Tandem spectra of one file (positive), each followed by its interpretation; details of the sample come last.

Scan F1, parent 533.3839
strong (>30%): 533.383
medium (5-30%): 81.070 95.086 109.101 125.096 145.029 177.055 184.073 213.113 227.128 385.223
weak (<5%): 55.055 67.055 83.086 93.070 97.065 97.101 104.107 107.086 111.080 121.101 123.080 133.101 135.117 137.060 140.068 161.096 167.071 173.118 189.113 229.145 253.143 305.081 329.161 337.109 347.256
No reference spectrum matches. Formula: undetermined. Small ions: 167.071 C9H11O3+, 135.117 C10H15+, 133.101 C10H13+, 121.101 C9H13+, 111.080 C7H11O+, 109.101 C8H13+, 107.086 C8H11+, 104.107 C5H14NO+, 97.101 C7H13+, 97.065 C6H9O+, 95.086 C7H11+, 93.070 C7H9+, 83.086 C6H11+, 81.070 C6H9+, 67.055 C5H7+, 55.055 C4H7+. Possible markers: 104.107 (choline). Retention 4.4 min.

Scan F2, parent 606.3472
strong (>30%): 83.086 [C6H11+] 97.101 [C7H13+] 109.101 [C8H13+] 111.080 [C7H11O+] 125.096 [C8H13O+] 139.075 [C8H11O2+] 153.091 [C9H13O2+] 157.086 [C8H13O3+] 175.097 [C8H15O4+] 189.112 [C9H17O4+] 213.112 [C11H17O4+] 227.128 [C12H19O4+] 383.205 [C20H31O7+] 397.221 [C21H33O7+] 401.217 [C20H33O8+] 415.233 [C21H35O8+]
medium (5-30%): 55.055 [C4H7+] 67.055 [C5H7+] 69.070 [C5H9+] 71.049 [C4H7O+] 79.054 [C6H7+] 81.070 [C6H9+] 93.070 [C7H9+] 95.086 [C7H11+] 107.086 [C8H11+] 135.080 [C9H11O+] 139.112 [C9H15O+] 171.102 [C9H15O3+] 214.115 229.143 [C12H21O4+] 231.122 [C11H19O5+] 245.138 [C12H21O5+] 385.222 [C20H33O7+] 447.346 [C28H47O4+] 553.294 571.312 [C29H47O11+ (loss of H2O + NH3)]
Ion formula probably C29H52NO12+. Retention 4.4 min.

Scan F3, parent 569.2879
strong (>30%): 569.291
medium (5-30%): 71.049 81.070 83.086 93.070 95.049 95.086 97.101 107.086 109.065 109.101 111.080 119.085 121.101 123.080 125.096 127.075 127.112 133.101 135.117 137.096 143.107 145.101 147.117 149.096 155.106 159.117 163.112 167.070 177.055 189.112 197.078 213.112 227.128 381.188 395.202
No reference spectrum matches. Candidate ion formulas, none certain: C36H41O6+ (score 0.16, explains 95%). Small ions: 159.117 C12H15+, 149.096 C10H13O+, 147.117 C11H15+, 145.101 C11H13+, 135.117 C10H15+, 133.101 C10H13+, 127.075 C7H11O2+, 125.096 C8H13O+, 121.101 C9H13+, 119.085 C9H11+, 109.101 C8H13+, 109.065 C7H9O+, 107.086 C8H11+, 97.101 C7H13+, 95.086 C7H11+, 93.070 C7H9+, 83.086 C6H11+, 81.070 C6H9+, 71.049 C4H7O+. Retention 4.4 min.

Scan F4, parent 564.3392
strong (>30%): 83.086 [C6H11+] 97.101 [C7H13+] 111.080 [C7H11O+] 125.096 [C8H13O+] 157.086 [C8H13O3+] 175.097 [C8H15O4+] 189.112 [C9H17O4+] 213.112 [C11H17O4+] 227.128 [C12H19O4+] 231.123 [C11H19O5+] 245.138 [C12H21O5+] 341.196 [C18H29O6+] 355.212 [C19H31O6+] 373.222 [C19H33O7+] 511.291 [C27H43O9+ (loss of 2 H2O + NH3)]
medium (5-30%): 55.055 [C4H7+] 67.055 [C5H7+] 69.070 [C5H9+] 79.054 [C6H7+] 107.085 [C8H11+] 109.101 [C8H13+] 129.091 [C7H13O2+] 139.075 [C8H11O2+] 143.070 [C7H11O3+] 143.106 [C8H15O2+] 171.102 [C9H15O3+] 177.054 [C10H9O3+] 199.097 [C10H15O4+] 214.116 228.130 359.206 [C18H31O7+] 369.229 [C20H33O6+] 387.197 401.216 [C20H33O8+] 512.291 529.300 [C27H45O10+ (loss of H2O + NH3)]
Ion formula probably C27H50NO11+. Retention 4.4 min.

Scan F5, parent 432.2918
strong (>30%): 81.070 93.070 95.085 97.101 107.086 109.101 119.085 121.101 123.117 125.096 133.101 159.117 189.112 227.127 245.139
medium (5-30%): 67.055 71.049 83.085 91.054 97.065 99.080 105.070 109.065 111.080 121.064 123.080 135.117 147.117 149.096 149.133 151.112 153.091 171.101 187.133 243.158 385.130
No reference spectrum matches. Formula: undetermined. Small ions: 159.117 C12H15+, 151.112 C10H15O+, 149.133 C11H17+, 147.117 C11H15+, 135.117 C10H15+, 133.101 C10H13+, 123.117 C9H15+, 121.101 C9H13+, 119.085 C9H11+, 109.101 C8H13+, 107.086 C8H11+, 105.070 C8H9+, 97.101 C7H13+, 97.065 C6H9O+, 95.085 C7H11+, 93.070 C7H9+, 91.054 C7H7+, 83.085 C6H11+, 81.070 C6H9+, 71.049 C4H7O+, 67.055 C5H7+. Possible markers: 91.054 (benzyl or tropylium). Retention 4.4 min.

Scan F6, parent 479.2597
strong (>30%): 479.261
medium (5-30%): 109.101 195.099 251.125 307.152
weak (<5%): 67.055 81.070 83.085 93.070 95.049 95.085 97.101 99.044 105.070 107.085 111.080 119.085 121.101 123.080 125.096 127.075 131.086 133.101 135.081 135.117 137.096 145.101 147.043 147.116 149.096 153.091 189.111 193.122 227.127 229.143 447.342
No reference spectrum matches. Candidate ion formulas, none certain: C24H40NaO8+ (score 0.13, explains 100%). Small ions: 149.096 C10H13O+, 147.116 C11H15+, 145.101 C11H13+, 135.117 C10H15+, 135.081 C9H11O+, 133.101 C10H13+, 131.086 C10H11+, 121.101 C9H13+, 119.085 C9H11+, 109.101 C8H13+, 107.085 C8H11+, 105.070 C8H9+, 99.044 C5H7O2+, 97.101 C7H13+, 95.085 C7H11+, 93.070 C7H9+, 83.085 C6H11+, 81.070 C6H9+, 67.055 C5H7+. Retention 4.4 min.

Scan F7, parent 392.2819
strong (>30%): 149.023 [C8H5O3+] 269.190 311.200 [C21H27O2+ (loss of C2H11NO2)] 329.211 [C21H29O3+ (loss of C2H9NO)]
medium (5-30%): 57.070 [C4H9+] 59.061 69.070 [C5H9+] 71.086 [C5H11+] 81.070 [C6H9+] 93.070 [C7H9+] 95.049 [C6H7O+] 95.085 [C7H11+] 107.085 [C8H11+] 109.065 [C7H9O+] 109.101 [C8H13+] 121.101 [C9H13+] 125.096 [C8H13O+] 133.101 [C10H13+] 135.080 [C9H11O+] 147.117 [C11H15+] 149.096 [C10H13O+] 150.027 211.149 [C16H19+] 251.179 270.193 312.202 330.213
weak (<5%): 85.065 [C5H9O+] 99.081 [C6H11O+] 105.070 [C8H9+] 111.080 [C7H11O+] 131.086 [C10H11+] 145.101 [C11H13+] 149.132 [C11H17+] 167.034 [C8H7O4+] 167.106 [C10H15O2+]
C23H38NO4+; most likely C23H34O4 as [M+NH4]+. No structure assigned. Estimated probability 0.77. Retention 4.5 min.

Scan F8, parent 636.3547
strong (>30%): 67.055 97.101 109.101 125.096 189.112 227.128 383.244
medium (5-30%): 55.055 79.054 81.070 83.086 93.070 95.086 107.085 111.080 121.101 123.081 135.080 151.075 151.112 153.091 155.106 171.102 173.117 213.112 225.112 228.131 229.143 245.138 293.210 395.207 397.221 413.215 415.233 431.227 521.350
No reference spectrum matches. Formula: undetermined. Small ions: 123.081 C8H11O+, 121.101 C9H13+, 109.101 C8H13+, 107.085 C8H11+, 97.101 C7H13+, 95.086 C7H11+, 93.070 C7H9+, 83.086 C6H11+, 81.070 C6H9+, 79.054 C6H7+, 67.055 C5H7+, 55.055 C4H7+. Retention 4.4 min.

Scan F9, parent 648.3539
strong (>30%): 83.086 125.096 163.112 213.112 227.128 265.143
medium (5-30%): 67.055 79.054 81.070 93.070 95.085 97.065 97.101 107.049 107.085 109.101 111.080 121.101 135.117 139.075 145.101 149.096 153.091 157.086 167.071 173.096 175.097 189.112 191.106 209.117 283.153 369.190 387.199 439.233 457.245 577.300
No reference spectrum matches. Candidate ion formulas, none certain: C38H50NO8+ (score 0.41, explains 96%). Small ions: 157.086 C8H13O3+, 149.096 C10H13O+, 145.101 C11H13+, 135.117 C10H15+, 125.096 C8H13O+, 121.101 C9H13+, 109.101 C8H13+, 107.085 C8H11+, 97.101 C7H13+, 97.065 C6H9O+, 95.085 C7H11+, 93.070 C7H9+, 83.086 C6H11+, 81.070 C6H9+, 79.054 C6H7+, 67.055 C5H7+. Retention 4.4 min.

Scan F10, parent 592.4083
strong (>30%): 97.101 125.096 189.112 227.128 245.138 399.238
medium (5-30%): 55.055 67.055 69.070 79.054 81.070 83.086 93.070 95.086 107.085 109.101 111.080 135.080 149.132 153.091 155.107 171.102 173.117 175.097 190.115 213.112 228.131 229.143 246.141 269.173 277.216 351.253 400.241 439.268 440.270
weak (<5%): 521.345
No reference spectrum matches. Formula: undetermined. Small ions: 173.117 C9H17O3+, 155.107 C9H15O2+, 149.132 C11H17+, 109.101 C8H13+, 107.085 C8H11+, 97.101 C7H13+, 95.086 C7H11+, 93.070 C7H9+, 83.086 C6H11+, 81.070 C6H9+, 79.054 C6H7+, 69.070 C5H9+, 67.055 C5H7+, 55.055 C4H7+. Retention 4.5 min.

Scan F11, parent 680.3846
strong (>30%): 97.101 [C7H13+] 125.096 [C8H13O+] 189.112 [C9H17O4+] 227.128 [C12H19O4+]
medium (5-30%): 55.055 [C4H7+] 67.055 [C5H7+] 79.054 [C6H7+] 81.070 [C6H9+] 83.086 [C6H11+] 93.070 [C7H9+] 107.086 [C8H11+] 121.101 [C9H13+] 140.068 143.106 [C8H15O2+] 149.096 [C10H13O+] 153.091 [C9H13O2+] 167.107 [C10H15O2+] 171.102 [C9H15O3+] 185.118 [C10H17O3+] 213.112 [C11H17O4+] 228.131 245.138 [C12H21O5+] 397.223 [C21H33O7+] 411.237 [C22H35O7+] 415.234 [C21H35O8+] 429.250 [C22H37O8+] 457.242 [C23H37O9+] 475.254 [C23H39O10+] 627.341 [C32H51O12+ (loss of 2 H2O + NH3)]
weak (<5%): 109.101 126.099 135.080 139.112 [C9H15O+] 177.091 416.235 476.257
Ion formula probably C32H58NO14+. Retention 4.4 min.

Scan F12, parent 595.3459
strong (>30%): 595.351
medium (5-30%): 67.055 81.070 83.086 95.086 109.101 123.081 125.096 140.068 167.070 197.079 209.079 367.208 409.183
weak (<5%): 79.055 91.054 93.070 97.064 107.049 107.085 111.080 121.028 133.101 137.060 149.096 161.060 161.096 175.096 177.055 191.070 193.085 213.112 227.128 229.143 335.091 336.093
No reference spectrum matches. Formula: undetermined. Small ions: 149.096 C10H13O+, 133.101 C10H13+, 123.081 C8H11O+, 111.080 C7H11O+, 109.101 C8H13+, 107.085 C8H11+, 95.086 C7H11+, 93.070 C7H9+, 91.054 C7H7+, 83.086 C6H11+, 81.070 C6H9+, 79.055 C6H7+, 67.055 C5H7+. Retention 4.4 min.

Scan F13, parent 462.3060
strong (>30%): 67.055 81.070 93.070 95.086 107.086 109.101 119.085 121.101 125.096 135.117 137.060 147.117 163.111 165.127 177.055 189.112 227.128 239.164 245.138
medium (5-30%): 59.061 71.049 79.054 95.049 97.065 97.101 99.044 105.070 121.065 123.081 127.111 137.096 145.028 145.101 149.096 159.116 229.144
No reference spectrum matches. Formula: undetermined. Small ions: 159.116 C12H15+, 147.117 C11H15+, 145.101 C11H13+, 135.117 C10H15+, 123.081 C8H11O+, 121.101 C9H13+, 119.085 C9H11+, 109.101 C8H13+, 107.086 C8H11+, 105.070 C8H9+, 97.101 C7H13+, 95.086 C7H11+, 93.070 C7H9+, 81.070 C6H9+, 79.054 C6H7+, 71.049 C4H7O+, 67.055 C5H7+, 59.061 C2H7N2+. Retention 4.4 min.

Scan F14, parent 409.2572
strong (>30%): 409.257 [C21H38NaO6+ (precursor)]
weak (<5%): 67.055 [C5H7+] 71.049 [C4H7O+] 74.097 81.070 [C6H9+] 93.070 [C7H9+] 95.086 [C7H11+] 97.101 [C7H13+] 105.070 [C8H9+] 107.085 [C8H11+] 109.101 [C8H13+] 125.096 [C8H13O+] 133.101 [C10H13+] 147.117 [C11H15+] 181.084 [C8H14NaO3+] 195.098 [C9H16NaO3+] 237.111 [C11H18NaO4+] 251.125 [C12H20NaO4+] 269.136 [C12H22NaO5+] 281.136 [C13H22NaO5+] 283.151 [C13H24NaO5+] 299.146 [C13H24NaO6+] 369.203
Ion formula probably C21H38NaO6+. Another ion of the same compound would help confirm this. Estimated probability 0.69. Retention 4.4 min.

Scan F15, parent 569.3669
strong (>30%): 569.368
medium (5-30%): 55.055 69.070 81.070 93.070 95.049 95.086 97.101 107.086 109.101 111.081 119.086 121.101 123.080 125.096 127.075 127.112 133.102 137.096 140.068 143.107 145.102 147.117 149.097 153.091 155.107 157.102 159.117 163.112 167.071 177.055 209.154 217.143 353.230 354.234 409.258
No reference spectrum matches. Formula: undetermined. Small ions: 167.071 C9H11O3+, 163.112 C11H15O+, 159.117 C12H15+, 157.102 C12H13+, 155.107 C9H15O2+, 153.091 C9H13O2+, 149.097 C10H13O+, 147.117 C11H15+, 145.102 C11H13+, 143.107 C8H15O2+, 137.096 C9H13O+, 133.102 C10H13+, 127.112 C8H15O+, 127.075 C7H11O2+, 125.096 C8H13O+, 123.080 C8H11O+, 121.101 C9H13+, 119.086 C9H11+, 111.081 C7H11O+, 109.101 C8H13+, 107.086 C8H11+, 97.101 C7H13+, 95.086 C7H11+, 95.049 C6H7O+, 93.070 C7H9+, 81.070 C6H9+, 69.070 C5H9+, 55.055 C4H7+. Retention 4.3 min.

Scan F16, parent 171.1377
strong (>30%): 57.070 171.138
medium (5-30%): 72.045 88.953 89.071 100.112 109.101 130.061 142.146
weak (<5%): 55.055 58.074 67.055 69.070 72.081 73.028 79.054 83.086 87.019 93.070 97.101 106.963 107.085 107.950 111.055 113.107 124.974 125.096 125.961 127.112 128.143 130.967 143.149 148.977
C10H19O2+; most likely C10H18O2 as [M+H]+. No structure assigned. Retention 4.5 min.

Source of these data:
Species: Mus musculus
Acquired on: Q Exactive
Study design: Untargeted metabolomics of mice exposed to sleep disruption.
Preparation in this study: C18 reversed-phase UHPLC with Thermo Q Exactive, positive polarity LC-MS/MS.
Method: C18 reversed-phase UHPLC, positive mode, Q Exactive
Strain: C57BL/6N
Treatment: sleep disruption (group not specified)
Title: ONR MouseStudy
